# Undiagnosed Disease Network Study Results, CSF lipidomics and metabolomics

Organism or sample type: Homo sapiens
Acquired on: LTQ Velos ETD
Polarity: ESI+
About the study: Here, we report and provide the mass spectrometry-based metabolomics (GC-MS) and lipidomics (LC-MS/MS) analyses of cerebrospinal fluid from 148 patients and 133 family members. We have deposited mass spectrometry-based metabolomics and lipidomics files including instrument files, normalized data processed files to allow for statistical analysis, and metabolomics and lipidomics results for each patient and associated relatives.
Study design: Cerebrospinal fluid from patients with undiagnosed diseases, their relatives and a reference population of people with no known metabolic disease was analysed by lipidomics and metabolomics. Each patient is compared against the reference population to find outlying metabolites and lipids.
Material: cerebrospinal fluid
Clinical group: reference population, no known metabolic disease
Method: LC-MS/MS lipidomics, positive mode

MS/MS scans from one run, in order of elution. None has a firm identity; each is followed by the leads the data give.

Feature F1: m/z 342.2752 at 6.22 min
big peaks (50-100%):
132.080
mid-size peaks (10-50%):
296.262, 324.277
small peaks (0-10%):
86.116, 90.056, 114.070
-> Likely formula C18H35N3O3 ([M+H]+, ion C18H36N3O3+). This scan alone may not settle the call. Estimated probability 0.88.
Possible structures for C18H35N3O3 [M+H]+ (probability): 2-[methyl-(N-tetradecanoylcarbamimidoyl)amino]acetic acid, CCCCCCCCCCCCCC(=O)N=C(N)N(C)CC(=O)O, p=18%; not listed, p=82%
Fragment ions: 132.080 = C9H10N+; 90.056 = C3H8NO2+

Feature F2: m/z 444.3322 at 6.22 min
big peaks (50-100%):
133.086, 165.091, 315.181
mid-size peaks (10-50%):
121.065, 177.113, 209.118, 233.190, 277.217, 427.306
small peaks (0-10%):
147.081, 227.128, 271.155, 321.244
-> [M+NH4]+ of C24H42O6, probably CC(C)(C)CC(C)(C)c1ccc(OCCOCCOCCOCCOCCO)cc1. Likely class: Benzene and substituted derivatives. Estimated probability 0.71.
Possible structures for C24H42O6 [M+NH4]+ (probability): CC(C)(C)CC(C)(C)c1ccc(OCCOCCOCCOCCOCCO)cc1, p=71%; CCCCCC(C)(C)c1ccc(OCCOCCOCCOCCOCCO)cc1, p=4%; not listed, p=25%
Fragment ions: 427.306 = C24H43O6+; 315.181 = C16H27O6+ (*c1ccc(OCCOCCOCCOCCOCCO)cc1); 271.155 = C14H23O5+; 233.190 = C16H25O+ (*CCOc1ccc(C(C)(C)CC(C)(C)C)cc1); 227.128 = C12H19O4+; 209.118 = C12H17O3+; 165.091 = C10H13O2+; 147.081 = C10H11O+; 121.065 = C8H9O+

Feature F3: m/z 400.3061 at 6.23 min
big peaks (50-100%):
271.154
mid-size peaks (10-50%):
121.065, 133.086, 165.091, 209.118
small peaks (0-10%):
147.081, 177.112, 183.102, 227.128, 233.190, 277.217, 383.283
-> Tentatively Triton X-45(n=4), CC(C)(C)CC(C)(C)c1ccc(OCCOCCOCCOCCO)cc1 (C22H38O5, [M+NH4]+). Estimated probability 0.62.
Possible structures for C22H38O5 [M+NH4]+ (probability): Triton X-45(n=4), CC(C)(C)CC(C)(C)c1ccc(OCCOCCOCCOCCO)cc1, p=62%; CCCCCC(C)(C)c1ccc(OCCOCCOCCOCCO)cc1, p=4%; not listed, p=34%
Fragment ions: 271.154 = C14H23O5+; 209.118 = C12H17O3+; 183.102 = C10H15O3+; 165.091 = C10H13O2+; 121.065 = C8H9O+
